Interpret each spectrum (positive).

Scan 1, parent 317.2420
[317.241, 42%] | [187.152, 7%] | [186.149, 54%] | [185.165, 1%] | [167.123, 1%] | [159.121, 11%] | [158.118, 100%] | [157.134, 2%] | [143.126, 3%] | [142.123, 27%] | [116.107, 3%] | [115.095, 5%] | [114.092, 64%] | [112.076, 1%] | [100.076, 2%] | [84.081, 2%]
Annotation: Formula candidates: C16H33N2O4+, score 0.42. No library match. RT 20 s.

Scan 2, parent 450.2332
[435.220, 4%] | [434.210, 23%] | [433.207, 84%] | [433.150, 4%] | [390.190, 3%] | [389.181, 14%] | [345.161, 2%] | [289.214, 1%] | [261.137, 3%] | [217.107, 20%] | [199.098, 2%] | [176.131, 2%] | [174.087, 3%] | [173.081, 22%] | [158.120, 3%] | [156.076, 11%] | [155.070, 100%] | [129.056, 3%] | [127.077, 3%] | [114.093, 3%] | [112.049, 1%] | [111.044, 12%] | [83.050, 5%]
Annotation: [M+NH4]+ of C20H32O10, probably 1,4,7,14,17,20-hexaoxacyclohexacosane-8,13,21,26-tetrone, O=C1CCCCC(=O)OCCOCCOC(=O)CCCCC(=O)OCCOCCO1. Class: Carboxylic acids and derivatives. RT 16 s.
Assigned peaks: 433.207 C20H33O10+ (loss of NH3); 389.181 C18H29O9+ (loss of C2H7NO); 217.107 C10H17O5+; 111.044 C6H7O2+; 83.050 C5H7O+
Ranked candidates for C20H32O10 [M+NH4]+: 1,4,7,14,17,20-hexaoxacyclohexacosane-8,13,21,26-tetrone, O=C1CCCCC(=O)OCCOCCOC(=O)CCCCC(=O)OCCOCCO1: 0.74; other: 0.26

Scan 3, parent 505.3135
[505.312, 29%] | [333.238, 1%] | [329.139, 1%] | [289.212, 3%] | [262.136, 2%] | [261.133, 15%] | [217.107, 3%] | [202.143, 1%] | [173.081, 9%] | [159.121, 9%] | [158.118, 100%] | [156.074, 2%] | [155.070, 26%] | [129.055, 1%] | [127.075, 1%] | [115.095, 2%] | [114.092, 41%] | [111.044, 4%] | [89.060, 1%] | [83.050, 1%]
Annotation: Tentative composition C24H45N2O9+. RT 19 s.
Assigned peaks: 505.312 C24H45N2O9+ precursor; 261.133 C12H21O6+; 158.118 C8H16NO2+; 114.092 C6H12NO+

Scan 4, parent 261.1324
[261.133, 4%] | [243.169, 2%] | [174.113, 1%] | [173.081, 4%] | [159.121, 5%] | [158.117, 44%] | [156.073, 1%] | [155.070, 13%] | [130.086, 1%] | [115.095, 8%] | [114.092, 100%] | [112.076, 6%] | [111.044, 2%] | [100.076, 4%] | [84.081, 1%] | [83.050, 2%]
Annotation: Tentative composition C12H21O6+. A better scan would help confirm this. Some main peaks are unassigned, so the spectrum may be mixed. RT 16 s.

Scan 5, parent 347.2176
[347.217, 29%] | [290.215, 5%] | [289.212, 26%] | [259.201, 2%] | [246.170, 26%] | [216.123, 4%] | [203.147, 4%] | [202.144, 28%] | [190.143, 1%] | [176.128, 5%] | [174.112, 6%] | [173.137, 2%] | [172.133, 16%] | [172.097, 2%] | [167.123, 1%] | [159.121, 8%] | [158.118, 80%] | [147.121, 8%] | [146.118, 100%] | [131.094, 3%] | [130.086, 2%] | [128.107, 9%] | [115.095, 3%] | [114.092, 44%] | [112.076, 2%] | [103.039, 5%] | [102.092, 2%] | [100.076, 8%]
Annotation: By mass alone: 103.039 C4H7O3+. Formula candidates: C16H31N2O6+, score 0.42. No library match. RT 20 s.

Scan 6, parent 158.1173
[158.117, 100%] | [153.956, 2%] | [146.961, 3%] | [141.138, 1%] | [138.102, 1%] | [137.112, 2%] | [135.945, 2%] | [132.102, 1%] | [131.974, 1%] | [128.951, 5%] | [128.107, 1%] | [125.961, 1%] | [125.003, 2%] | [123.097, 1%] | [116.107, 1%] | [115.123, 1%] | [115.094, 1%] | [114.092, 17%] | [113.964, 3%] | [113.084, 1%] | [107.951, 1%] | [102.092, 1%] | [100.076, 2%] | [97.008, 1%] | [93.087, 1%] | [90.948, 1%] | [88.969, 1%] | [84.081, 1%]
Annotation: Likely formula C8H15NO2 ([M+H]+, ion C8H16NO2+). A better scan would help confirm this. RT 17 s.
Assigned peaks: 158.117 C8H16NO2+ precursor; 132.102 C6H14NO2+ (loss of C2H2); 128.107 C7H14NO+ (loss of CH2O); 116.107 C6H14NO+ (loss of C2H2O); 114.092 C6H12NO+ (loss of C2H4O); 102.092 C5H12NO+ (loss of C3H4O); 100.076 C5H10NO+ (loss of C3H6O); 84.081 C5H10N+ (loss of C3H6O2)

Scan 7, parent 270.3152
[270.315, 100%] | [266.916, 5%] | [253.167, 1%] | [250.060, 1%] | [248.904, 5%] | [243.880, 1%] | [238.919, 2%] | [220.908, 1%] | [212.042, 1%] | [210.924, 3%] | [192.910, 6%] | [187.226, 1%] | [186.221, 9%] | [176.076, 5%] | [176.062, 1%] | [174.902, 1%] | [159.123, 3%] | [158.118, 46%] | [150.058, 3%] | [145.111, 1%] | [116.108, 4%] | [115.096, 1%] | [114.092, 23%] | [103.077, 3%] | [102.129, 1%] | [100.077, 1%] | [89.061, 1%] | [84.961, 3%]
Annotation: Tentative composition C18H40N+. A better scan would help confirm this. RT 16 s.

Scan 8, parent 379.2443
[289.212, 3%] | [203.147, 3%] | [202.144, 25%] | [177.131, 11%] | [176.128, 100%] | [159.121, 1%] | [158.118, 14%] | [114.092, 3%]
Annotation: Formula candidates: C17H35N2O7+, score 0.28. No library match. RT 18 s.

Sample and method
Organism or sample type: Homo sapiens
Instrument: Q Exactive
Preparation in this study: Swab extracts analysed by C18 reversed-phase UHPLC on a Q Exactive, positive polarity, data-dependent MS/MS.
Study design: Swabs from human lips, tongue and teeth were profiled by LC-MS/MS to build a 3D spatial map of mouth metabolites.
Material: mouth swab
Method: C18 RP-UHPLC, Q Exactive, positive mode
Study: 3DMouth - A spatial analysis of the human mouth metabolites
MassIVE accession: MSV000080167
